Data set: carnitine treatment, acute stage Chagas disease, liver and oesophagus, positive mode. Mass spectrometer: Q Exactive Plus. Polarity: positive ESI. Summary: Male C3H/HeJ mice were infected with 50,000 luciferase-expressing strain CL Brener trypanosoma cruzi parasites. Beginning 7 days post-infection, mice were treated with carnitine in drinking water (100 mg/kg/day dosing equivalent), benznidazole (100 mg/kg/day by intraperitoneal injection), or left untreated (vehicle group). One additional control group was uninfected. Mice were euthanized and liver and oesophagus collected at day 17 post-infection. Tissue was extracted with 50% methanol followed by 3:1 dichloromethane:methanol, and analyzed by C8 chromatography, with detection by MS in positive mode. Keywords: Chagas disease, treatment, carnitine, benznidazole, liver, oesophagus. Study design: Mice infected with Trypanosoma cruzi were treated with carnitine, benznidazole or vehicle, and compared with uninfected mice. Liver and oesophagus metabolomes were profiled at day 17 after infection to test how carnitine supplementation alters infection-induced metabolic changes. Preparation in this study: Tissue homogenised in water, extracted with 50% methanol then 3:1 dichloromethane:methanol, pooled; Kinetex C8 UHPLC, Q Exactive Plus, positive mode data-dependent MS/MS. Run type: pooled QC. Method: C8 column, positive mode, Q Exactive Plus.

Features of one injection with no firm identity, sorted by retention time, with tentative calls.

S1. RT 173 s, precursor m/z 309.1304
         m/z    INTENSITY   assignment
     55.0549            7      C4H7+
     57.0705           14      C4H9+
     59.0496            6     C3H7O+
     67.0548            8      C5H7+
     69.0704            9      C5H9+
     69.9449            9
     71.0859            6     C5H11+
     81.0705           15      C6H9+
     83.0860            5     C6H11+
     95.0857           12     C7H11+
     97.1014            5     C7H13+
    108.0444            5
    109.1012            6     C8H13+
    113.9637           11
    156.0765            7
    214.9852            6
    230.9796            6
    238.0843            5
    274.0911            6
    286.9149            8
    307.1870            5
    309.1299          100  precursor
ID: Ion formula probably C14H22NaO6+. Estimated probability 0.66.

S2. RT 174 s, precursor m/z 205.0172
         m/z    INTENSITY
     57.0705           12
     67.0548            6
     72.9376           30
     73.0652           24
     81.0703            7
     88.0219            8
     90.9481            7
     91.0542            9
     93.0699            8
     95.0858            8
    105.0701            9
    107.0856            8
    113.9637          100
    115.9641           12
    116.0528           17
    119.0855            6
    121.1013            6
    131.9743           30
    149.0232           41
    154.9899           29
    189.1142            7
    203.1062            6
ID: Reads as iron adduct ion (FeC7H9N4+). Estimated probability 0.61.

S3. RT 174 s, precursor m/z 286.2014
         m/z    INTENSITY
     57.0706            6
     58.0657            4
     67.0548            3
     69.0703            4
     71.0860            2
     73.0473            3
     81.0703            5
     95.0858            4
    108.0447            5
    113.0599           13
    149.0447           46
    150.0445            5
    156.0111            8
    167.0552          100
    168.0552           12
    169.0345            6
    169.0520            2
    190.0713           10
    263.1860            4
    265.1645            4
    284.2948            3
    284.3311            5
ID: Reads as siloxane background ion. Estimated probability 0.95.

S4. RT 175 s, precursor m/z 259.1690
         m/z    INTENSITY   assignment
     55.0549            5      C4H7+
     57.0705           19      C4H9+
     58.0658            4
     67.0548            4      C5H7+
     69.0704            6      C5H9+
     71.0860            5     C5H11+
     79.0549            3      C6H7+
     81.0703            7      C6H9+
     93.0702            4      C7H9+
     95.0859            7     C7H11+
    105.0702            5      C8H9+
    109.1015            4     C8H13+
    155.9744            9
    175.1114            5   C12H15O+
    188.0826            3 C12H12O2+•
    203.1065            4  C13H15O2+
    229.1219            3  C15H17O2+
    235.9598            6
    243.1370            4  C16H19O2+
    244.1448            7 C16H20O2+•
    257.1908            2
    259.1689          100  precursor
ID: Ion formula probably C17H23O2+. Estimated probability 0.78.

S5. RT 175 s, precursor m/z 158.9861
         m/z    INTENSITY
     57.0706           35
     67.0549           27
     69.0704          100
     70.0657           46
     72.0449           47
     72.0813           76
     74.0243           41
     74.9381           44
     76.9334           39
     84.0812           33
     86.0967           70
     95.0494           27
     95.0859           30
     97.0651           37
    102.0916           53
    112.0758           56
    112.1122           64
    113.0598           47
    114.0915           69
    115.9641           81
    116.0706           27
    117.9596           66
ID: Reads as inorganic or metal-containing ion. This scan alone may not settle the call. Estimated probability 0.78.

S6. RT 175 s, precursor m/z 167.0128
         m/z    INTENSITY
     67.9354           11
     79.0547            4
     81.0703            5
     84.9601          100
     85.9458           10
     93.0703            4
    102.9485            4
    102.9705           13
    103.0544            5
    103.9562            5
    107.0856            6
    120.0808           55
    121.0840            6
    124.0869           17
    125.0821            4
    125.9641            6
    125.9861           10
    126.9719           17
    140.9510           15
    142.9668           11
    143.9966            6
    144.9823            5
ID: Reads as inorganic or metal-containing ion. This scan alone may not settle the call. Estimated probability 0.78.

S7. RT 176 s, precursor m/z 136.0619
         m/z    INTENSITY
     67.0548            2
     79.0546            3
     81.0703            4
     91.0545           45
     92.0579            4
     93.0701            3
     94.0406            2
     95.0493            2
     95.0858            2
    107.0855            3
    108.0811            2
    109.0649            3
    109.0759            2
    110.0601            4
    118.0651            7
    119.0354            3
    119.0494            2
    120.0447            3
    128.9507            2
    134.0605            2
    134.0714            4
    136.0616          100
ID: Ion formula probably C5H6N5+.

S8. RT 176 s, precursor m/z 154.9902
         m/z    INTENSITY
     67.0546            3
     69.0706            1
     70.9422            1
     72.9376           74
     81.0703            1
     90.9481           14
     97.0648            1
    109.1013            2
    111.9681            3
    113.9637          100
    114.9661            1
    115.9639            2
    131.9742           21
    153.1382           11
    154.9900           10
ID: Reads as inorganic or metal-containing ion. Estimated probability 0.80.

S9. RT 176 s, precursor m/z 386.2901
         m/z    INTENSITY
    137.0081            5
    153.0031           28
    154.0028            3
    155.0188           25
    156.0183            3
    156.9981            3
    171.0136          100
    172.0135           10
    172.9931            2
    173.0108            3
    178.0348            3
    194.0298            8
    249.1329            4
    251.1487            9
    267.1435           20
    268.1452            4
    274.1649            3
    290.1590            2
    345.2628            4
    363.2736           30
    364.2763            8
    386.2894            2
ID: Composition C21H40NO5+; not identified further. This scan alone may not settle the call. Much of the strong signal is not assigned to this ion.

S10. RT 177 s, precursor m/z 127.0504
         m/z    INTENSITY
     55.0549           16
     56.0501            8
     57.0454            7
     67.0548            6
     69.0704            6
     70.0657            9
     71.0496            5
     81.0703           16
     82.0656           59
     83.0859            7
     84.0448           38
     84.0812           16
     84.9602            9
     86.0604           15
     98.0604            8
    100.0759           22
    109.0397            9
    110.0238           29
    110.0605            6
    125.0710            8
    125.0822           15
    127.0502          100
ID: C5H7N2O2+; most likely C5H6N2O2 as [M+H]+. No structure assigned.

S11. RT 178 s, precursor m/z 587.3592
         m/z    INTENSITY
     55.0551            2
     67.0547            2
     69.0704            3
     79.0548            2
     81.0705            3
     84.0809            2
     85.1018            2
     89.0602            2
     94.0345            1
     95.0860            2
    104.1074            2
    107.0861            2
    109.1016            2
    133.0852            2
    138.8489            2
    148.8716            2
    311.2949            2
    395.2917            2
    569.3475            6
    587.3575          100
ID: Neutral losses: H2O to 569.3475. By mass alone: 109.1016 C8H13+, 107.0861 C8H11+, 104.1074 C5H14NO+, 95.0860 C7H11+, 89.0602 C4H9O2+, 85.1018 C6H13+, 84.0809 C5H10N+, 81.0705 C6H9+, 79.0548 C6H7+, 69.0704 C5H9+, 67.0547 C5H7+.

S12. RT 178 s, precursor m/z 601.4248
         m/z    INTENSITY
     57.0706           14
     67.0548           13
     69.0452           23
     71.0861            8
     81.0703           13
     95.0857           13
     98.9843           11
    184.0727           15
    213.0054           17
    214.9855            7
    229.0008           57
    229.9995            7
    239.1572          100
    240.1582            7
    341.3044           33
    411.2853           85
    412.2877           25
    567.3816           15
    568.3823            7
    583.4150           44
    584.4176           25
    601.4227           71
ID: Ion formula probably C40H57O4+. The call may need more than this one scan.

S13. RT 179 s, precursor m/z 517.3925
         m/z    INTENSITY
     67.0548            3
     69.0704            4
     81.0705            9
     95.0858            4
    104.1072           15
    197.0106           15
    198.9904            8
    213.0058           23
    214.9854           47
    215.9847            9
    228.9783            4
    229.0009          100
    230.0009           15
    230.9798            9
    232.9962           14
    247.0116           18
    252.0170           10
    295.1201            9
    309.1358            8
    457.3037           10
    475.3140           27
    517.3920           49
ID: By mass alone: 104.1072 C5H14NO+, 81.0705 C6H9+.

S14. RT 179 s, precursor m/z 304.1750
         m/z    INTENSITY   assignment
     57.0705            3
     58.0658            5
     67.0549            2
     69.0340            9 C4H5O+ from *C(=O)C(=C)C
     69.0704            2
     71.0861            3
     81.0702            4      C6H9+
     84.9601            2
     89.0600            1
     91.0546           14      C7H7+
     93.0701            5      C7H9+
     95.0857            3
    107.0857            3
    109.1012            3
    113.0598          100 C6H9O2+ from *CCOC(=O)C(=C)C
    114.0630            4
    119.0853            2
    121.1013            1
    123.1170            1
    167.0547            3
    171.0128            1
    212.2371            3
ID: [M+NH4]+ of C14H22O6, probably C=C(C)C(=O)OCCOCCOCCOC(=O)C(=C)C. Likely class: Carboxylic acids and derivatives. Estimated probability 0.73.
Chance of each structure for C14H22O6 [M+NH4]+: C=C(C)C(=O)OCCOCCOCCOC(=O)C(=C)C: 73% | other: 27%

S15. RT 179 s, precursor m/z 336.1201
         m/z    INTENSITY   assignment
     55.0549            9      C4H7+
     57.0706           15      C4H9+
     67.0547           12      C5H7+
     69.0705           12      C5H9+
     70.9582            9
     71.0858           10     C5H11+
     72.9376           10
     79.0548            6      C6H7+
     81.0703           20      C6H9+
     83.0859            7     C6H11+
     89.0600           11
     91.0545            9 C7H7+ benzyl/tropylium
     93.0701            7      C7H9+
     95.0859           15     C7H11+
    107.0856            5     C8H11+
    109.1015           11     C8H13+
    121.1014            5     C9H13+
    229.0010           12
    304.1686            7
    315.6770            5
    334.3374            3
    336.1196          100  precursor
ID: [M+Na]+ of C18H19NO4, probably Coumarin 314, CCOC(=O)c1cc2cc3c4c(c2oc1=O)CCCN4CCC3. Likely class: Coumarins and derivatives. Another ion of the same compound would help confirm this. Estimated probability 0.80.

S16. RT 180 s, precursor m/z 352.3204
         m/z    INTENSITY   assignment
     55.0548           37      C4H7+
     57.0705           80      C4H9+
     67.0547           61      C5H7+
     69.0704           50      C5H9+
     71.0860           26     C5H11+
     79.0546           11      C6H7+
     81.0702          100      C6H9+
     83.0858           39     C6H11+
     85.1015           11     C6H13+
     89.0599           39
     93.0702           22      C7H9+
     95.0858           92     C7H11+
     97.1013           25     C7H13+
    109.1015           54     C8H13+
    121.1010           11     C9H13+
    123.1167           23     C9H15+
    135.1164           18    C10H15+
    195.1222           21
    270.0585           42
    335.2945           72  C22H39O2+
    336.2939           26
    352.3202           33  precursor
ID: C22H42NO2+; most likely C22H38O2 as [M+NH4]+. No structure assigned. Likely class: Fatty Acyls. Estimated probability 0.88.

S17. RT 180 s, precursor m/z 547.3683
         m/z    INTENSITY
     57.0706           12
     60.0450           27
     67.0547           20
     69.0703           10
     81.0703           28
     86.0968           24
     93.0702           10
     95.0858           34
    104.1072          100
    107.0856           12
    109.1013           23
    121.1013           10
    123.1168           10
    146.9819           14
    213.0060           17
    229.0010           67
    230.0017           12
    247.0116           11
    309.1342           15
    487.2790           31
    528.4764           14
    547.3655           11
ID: By mass alone: 123.1168 C9H15+, 121.1013 C9H13+, 109.1013 C8H13+, 107.0856 C8H11+, 104.1072 C5H14NO+, 95.0858 C7H11+, 93.0702 C7H9+, 86.0968 C5H12N+, 81.0703 C6H9+, 69.0703 C5H9+, 67.0547 C5H7+, 60.0450 C2H6NO+, 57.0706 C4H9+.

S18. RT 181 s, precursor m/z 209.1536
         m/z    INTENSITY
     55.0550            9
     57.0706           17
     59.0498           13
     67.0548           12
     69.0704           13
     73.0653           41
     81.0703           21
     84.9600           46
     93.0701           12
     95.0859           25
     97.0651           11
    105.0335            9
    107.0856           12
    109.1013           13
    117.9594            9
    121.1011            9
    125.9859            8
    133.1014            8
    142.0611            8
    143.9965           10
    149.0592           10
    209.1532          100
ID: By mass alone: 133.1014 C10H13+, 121.1011 C9H13+, 109.1013 C8H13+, 107.0856 C8H11+, 97.0651 C6H9O+, 95.0859 C7H11+, 93.0701 C7H9+, 81.0703 C6H9+, 73.0653 C4H9O+, 69.0704 C5H9+, 67.0548 C5H7+, 59.0498 C3H7O+, 57.0706 C4H9+, 55.0550 C4H7+.

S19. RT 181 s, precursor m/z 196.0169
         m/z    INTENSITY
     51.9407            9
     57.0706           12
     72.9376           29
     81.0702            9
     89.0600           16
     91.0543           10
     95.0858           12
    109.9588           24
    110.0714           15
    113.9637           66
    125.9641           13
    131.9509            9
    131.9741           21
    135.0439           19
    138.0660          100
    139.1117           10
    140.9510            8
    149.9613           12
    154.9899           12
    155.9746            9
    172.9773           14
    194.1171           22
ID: By mass alone: 91.0543 C7H7+.

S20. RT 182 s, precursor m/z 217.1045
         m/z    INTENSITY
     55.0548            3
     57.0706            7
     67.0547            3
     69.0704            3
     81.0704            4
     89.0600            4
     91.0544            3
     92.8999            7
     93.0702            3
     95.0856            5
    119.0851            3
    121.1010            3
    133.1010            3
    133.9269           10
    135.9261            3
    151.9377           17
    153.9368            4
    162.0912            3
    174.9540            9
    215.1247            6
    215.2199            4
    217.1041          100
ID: Ion formula probably C8H18NaO5+. The call may need more than this one scan.

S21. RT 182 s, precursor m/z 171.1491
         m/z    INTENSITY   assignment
     55.0549           18      C4H7+
     67.0547            4      C5H7+
     69.0705            6      C5H9+
     72.0449           89    C3H6NO+
     74.0241            4
     81.0702            3
     83.0859           27     C6H11+
     84.0448           30    C4H6NO+
     86.0967           11    C5H12N+
     89.0713           83   C3H9N2O+
     90.9036           18
     92.0498           19     C6H6N+
     93.0577           27    C6H7N+•
    107.0856            3
    109.1013            4     C8H13+
    126.0916            3
    128.9507           12
    130.0498           25
    131.9297           14
    146.9614            3
    149.9402           18
    171.1490          100  precursor
ID: C9H19N2O+; most likely C9H18N2O as [M+H]+. No structure assigned. Estimated probability 0.86.
Chance of each structure for C9H18N2O [M+H]+: 3-Cyclohexyl-1,1-dimethylurea, CN(C)C(=O)NC1CCCCC1: 34% | other: 66%

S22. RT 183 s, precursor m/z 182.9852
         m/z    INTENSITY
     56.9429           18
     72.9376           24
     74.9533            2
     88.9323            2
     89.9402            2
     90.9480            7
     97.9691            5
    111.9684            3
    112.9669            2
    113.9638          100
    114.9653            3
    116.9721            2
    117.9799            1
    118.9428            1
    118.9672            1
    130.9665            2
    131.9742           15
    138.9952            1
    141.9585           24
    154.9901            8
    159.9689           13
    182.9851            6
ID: Reads as inorganic or metal-containing ion. Estimated probability 0.80.
